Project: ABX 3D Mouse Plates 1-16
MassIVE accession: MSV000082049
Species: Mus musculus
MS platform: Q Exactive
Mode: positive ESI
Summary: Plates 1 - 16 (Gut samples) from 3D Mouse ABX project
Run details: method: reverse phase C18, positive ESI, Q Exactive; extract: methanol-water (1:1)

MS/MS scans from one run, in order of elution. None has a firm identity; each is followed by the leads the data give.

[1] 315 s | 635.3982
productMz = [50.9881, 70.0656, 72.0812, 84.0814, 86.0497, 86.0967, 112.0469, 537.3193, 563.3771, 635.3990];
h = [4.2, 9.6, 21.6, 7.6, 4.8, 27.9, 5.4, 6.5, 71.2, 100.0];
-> Small ions: 86.0967 C5H12N+, 84.0814 C5H10N+, 72.0812 C4H10N+, 70.0656 C4H8N+. Often a marker: 86.0967 (leucine or isoleucine immonium); isomers are possible. Formula: undetermined. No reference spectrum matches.

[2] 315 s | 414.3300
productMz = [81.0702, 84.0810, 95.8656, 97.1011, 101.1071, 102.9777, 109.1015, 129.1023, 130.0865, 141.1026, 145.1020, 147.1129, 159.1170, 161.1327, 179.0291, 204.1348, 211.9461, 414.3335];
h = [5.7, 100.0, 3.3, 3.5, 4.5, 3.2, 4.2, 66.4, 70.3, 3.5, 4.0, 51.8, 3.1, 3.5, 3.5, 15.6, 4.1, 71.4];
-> Small ions: 147.1129 C6H15N2O2+, 130.0865 C6H12NO2+, 129.1023 C6H13N2O+, 84.0810 C5H10N+, 81.0702 C6H9+. Often a marker: 84.0810 (lysine or pipecolate immonium); isomers are possible. Formula: undetermined. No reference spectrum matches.

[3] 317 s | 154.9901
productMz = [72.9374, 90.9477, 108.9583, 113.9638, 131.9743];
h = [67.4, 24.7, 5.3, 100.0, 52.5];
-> Reads as inorganic or metal-containing ion. (p = 0.80)

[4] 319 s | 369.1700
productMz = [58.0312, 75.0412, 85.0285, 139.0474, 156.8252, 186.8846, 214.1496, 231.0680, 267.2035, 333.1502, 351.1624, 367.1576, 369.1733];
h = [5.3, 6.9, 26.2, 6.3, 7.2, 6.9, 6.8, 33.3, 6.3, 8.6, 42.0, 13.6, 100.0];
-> Mass differences fit 2 H2O to 333.1502. Best ion formula, uncertain: C20H22FN4O2+. (p = 0.63)

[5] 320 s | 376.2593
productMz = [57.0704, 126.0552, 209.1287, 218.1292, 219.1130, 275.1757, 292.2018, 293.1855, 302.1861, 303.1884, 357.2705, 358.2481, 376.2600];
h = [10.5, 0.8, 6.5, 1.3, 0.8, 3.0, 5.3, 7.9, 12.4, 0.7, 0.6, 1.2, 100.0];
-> [M+H]+ of C21H33N3O3, probably CC(C)(C)C(=O)Nc1cc(NC(=O)C(C)(C)C)cc(NC(=O)C(C)(C)C)c1. Class: Benzene and substituted derivatives. (p = 0.76).
Candidates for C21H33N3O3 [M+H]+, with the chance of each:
- CC(C)(C)C(=O)Nc1cc(NC(=O)C(C)(C)C)cc(NC(=O)C(C)(C)C)c1 (0.76)
- none of these (0.24)

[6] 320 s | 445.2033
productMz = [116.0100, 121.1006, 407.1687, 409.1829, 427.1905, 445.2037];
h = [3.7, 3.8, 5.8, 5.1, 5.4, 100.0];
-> Mass differences fit 2 H2O to 409.1829. Fragment formulas: 409.1829 C26H22FN4+, 121.1006 C9H13+. Best ion formula, uncertain: C26H26FN4O2+.

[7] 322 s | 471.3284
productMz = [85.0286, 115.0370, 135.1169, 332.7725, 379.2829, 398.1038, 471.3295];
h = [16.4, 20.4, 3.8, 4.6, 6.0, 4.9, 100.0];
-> C24H48NaO7+; most likely C24H48O7 as [M+Na]+. No structure assigned. A better scan would help confirm this. (p = 0.82)

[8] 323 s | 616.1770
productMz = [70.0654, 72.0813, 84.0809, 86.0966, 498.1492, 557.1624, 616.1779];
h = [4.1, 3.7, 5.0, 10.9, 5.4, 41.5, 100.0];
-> Small ions: 86.0966 C5H12N+, 84.0809 C5H10N+, 72.0813 C4H10N+, 70.0654 C4H8N+. Often a marker: 86.0966 (leucine or isoleucine immonium); isomers are possible. Formula: undetermined. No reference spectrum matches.
